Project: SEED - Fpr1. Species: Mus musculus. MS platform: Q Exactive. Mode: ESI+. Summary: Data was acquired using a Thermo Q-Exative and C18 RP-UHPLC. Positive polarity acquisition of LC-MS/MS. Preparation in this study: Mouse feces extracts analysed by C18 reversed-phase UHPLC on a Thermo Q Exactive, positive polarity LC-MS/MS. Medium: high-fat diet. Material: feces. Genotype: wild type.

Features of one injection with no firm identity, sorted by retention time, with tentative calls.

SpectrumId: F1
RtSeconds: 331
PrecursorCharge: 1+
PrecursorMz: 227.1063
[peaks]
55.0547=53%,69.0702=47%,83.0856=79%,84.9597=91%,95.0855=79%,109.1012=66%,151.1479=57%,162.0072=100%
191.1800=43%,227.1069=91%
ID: C15H15O2+; most likely C15H14O2 as [M+H]+. No structure assigned.

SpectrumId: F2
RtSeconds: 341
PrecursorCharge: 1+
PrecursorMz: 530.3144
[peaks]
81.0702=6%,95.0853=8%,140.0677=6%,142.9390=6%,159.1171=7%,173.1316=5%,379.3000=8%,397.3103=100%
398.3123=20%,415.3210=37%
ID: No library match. Formula: undetermined. Small ions: 159.1171 C12H15+, 95.0853 C7H11+, 81.0702 C6H9+.

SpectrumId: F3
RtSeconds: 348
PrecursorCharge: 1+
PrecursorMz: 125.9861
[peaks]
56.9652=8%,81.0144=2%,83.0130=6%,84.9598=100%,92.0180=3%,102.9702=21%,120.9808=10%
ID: Probably not a sample metabolite as such: calcium adduct ion, CaC3H4NO2+. Estimated probability 0.65.

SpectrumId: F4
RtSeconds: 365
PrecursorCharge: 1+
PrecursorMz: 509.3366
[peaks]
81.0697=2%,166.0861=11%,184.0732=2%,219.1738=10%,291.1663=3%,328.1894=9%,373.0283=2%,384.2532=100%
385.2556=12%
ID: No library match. Ranked ion formulas (unconfirmed): C31H45N2O4+ 0.49.

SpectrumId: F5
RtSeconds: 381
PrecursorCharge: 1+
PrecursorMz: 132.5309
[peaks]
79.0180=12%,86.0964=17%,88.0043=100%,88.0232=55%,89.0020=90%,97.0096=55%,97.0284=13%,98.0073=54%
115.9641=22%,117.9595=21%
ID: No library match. Formula: undetermined.

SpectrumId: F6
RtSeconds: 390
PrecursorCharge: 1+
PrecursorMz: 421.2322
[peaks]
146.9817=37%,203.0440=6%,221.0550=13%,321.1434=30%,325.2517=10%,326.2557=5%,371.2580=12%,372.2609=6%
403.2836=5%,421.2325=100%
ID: [M+Na]+ of C18H39O7P; probably Tri(butoxyethyl)phosphate, CCCCOCCOP(=O)(OCCOCCCC)OCCOCCCC or a near isomer. Class: Organic phosphoric acids and derivatives. Estimated probability 0.71.
Assigned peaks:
- 146.9817 = C2H5NaO4P+
- 203.0440 = C6H13NaO4P+
- 221.0550 = C6H15NaO5P+
- 321.1434 = C12H27NaO6P+
- 421.2325 = C18H39NaO7P+ precursor
Chance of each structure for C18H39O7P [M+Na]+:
- Tri(butoxyethyl)phosphate, CCCCOCCOP(=O)(OCCOCCCC)OCCOCCCC 0.47
- tris[2-(2-methylpropoxy)ethyl] phosphate, CC(C)COCCOP(=O)(OCCOCC(C)C)OCCOCC(C)C 0.21
- tris[2-[(2-methylpropan-2-yl)oxy]ethyl] phosphate, CC(C)(C)OCCOP(=O)(OCCOC(C)(C)C)OCCOC(C)(C)C 0.04
- other 0.28

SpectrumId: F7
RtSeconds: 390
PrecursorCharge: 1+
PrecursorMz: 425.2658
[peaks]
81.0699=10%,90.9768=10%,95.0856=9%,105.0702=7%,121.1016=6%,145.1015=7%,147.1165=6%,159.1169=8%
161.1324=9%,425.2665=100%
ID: C25H38NaO4+; most likely C25H38O4 as [M+Na]+. No structure assigned. Estimated probability 0.92.
Assigned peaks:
- 81.0699 = C6H9+
- 95.0856 = C7H11+
- 105.0702 = C8H9+
- 121.1016 = C9H13+
- 145.1015 = C11H13+
- 147.1165 = C11H15+
- 159.1169 = C12H15+
- 161.1324 = C12H17+
- 425.2665 = C25H38NaO4+ precursor
Chance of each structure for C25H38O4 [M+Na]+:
- Testosterone acetate butyrate, CCCC(=O)OC1CCC2C3CCC4=CC(OC(C)=O)CCC4(C)C3CCC12C 0.32
- Androstenediol dipropionate, CCC(=O)OC1CCC2(C)C(=CCC3C2CCC2(C)C(OC(=O)CC)CCC32)C1 0.13
- COC(=O)C(C)C1CCC2C3CC=C4CC(OC(C)=O)CCC4(C)C3CCC12C 0.03
- other 0.52

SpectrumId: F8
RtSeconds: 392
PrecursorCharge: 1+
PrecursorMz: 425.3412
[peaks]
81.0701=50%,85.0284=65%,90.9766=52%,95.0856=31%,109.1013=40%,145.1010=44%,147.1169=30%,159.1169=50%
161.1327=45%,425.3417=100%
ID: Ion formula probably C29H45O2+. Estimated probability 0.84.
Assigned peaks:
- 81.0701 = C6H9+
- 85.0284 = C4H5O2+
- 95.0856 = C7H11+
- 109.1013 = C8H13+
- 145.1010 = C11H13+
- 147.1169 = C11H15+
- 159.1169 = C12H15+
- 161.1327 = C12H17+
- 425.3417 = C29H45O2+ precursor

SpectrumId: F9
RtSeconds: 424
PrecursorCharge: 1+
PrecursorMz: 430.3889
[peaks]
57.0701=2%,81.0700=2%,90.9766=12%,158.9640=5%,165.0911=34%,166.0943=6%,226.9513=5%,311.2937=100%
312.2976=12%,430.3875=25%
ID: [M]+ of C25H52NO4; a weak lead is bis(2-hydroxyethyl)-methyl-(2-octadecanoyloxyethyl)azanium, CCCCCCCCCCCCCCCCCC(=O)OCC[N+](C)(CCO)CCO or something close to it. Estimated probability 0.57.
Assigned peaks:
- 165.0911 = C10H13O2+
- 311.2937 = C20H39O2+
- 430.3875 = C25H52NO4+ precursor
Chance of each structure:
- bis(2-hydroxyethyl)-methyl-(2-octadecanoyloxyethyl)azanium, CCCCCCCCCCCCCCCCCC(=O)OCC[N+](C)(CCO)CCO as [M]+ 0.57
- 2-(2-prop-2-enoxyethoxy)ethyl octadecanoate, C=CCOCCOCCOC(=O)CCCCCCCCCCCCCCCCC as [M+NH4]+ 0.04
- 2-[2-[2-(methylamino)ethoxy]ethoxy]ethyl octadecanoate, CCCCCCCCCCCCCCCCCC(=O)OCCOCCOCCNC as [M+H]+ 0.03
- other 0.36

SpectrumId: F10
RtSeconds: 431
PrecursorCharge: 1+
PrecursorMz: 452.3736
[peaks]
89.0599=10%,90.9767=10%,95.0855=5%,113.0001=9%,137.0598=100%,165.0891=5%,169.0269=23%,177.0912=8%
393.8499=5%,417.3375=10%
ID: Ion formula probably C27H50NO4+. Estimated probability 0.71.
Assigned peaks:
- 95.0855 = C7H11+
- 137.0598 = C8H9O2+
- 177.0912 = C11H13O2+
- 417.3375 = C27H45O3+ (loss of H2O + NH3)

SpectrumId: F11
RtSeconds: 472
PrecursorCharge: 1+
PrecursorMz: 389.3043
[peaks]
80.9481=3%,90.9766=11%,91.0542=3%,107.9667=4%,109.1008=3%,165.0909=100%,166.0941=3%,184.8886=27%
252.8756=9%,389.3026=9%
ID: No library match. Ranked ion formulas (unconfirmed): C25H41O3+ 0.19.

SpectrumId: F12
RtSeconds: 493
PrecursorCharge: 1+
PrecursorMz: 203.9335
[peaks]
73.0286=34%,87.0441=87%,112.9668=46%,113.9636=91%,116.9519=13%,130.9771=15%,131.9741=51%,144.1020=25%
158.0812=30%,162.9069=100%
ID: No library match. Formula: undetermined.

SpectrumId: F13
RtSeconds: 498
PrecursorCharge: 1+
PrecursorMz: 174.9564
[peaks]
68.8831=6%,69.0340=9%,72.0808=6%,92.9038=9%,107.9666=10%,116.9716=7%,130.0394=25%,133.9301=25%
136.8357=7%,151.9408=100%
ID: Likely inorganic or metal-containing ion. Estimated probability 0.80.

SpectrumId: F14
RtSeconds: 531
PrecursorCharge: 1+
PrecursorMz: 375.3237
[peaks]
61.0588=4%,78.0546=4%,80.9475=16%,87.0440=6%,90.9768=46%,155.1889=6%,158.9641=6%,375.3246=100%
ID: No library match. Formula: undetermined. Small ions: 87.0440 C4H7O2+, 78.0546 C2H8NO2+.

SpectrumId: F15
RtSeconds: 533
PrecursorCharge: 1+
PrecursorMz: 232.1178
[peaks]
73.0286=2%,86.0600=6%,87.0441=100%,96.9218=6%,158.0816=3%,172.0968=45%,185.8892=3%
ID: [M+H]+ of C10H17NO5; best candidate, uncertain: 2-[acetyl(2-acetyloxyethyl)amino]ethyl acetate, CC(=O)OCCN(CCOC(C)=O)C(C)=O. Class: Carboxylic acids and derivatives. Estimated probability 0.51.
Assigned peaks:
- 86.0600 = C4H8NO+
- 87.0441 = C4H7O2+
- 172.0968 = C8H14NO3+ (loss of C2H4O2)
Chance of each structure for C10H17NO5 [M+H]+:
- 2-[acetyl(2-acetyloxyethyl)amino]ethyl acetate, CC(=O)OCCN(CCOC(C)=O)C(C)=O 0.51
- other 0.49
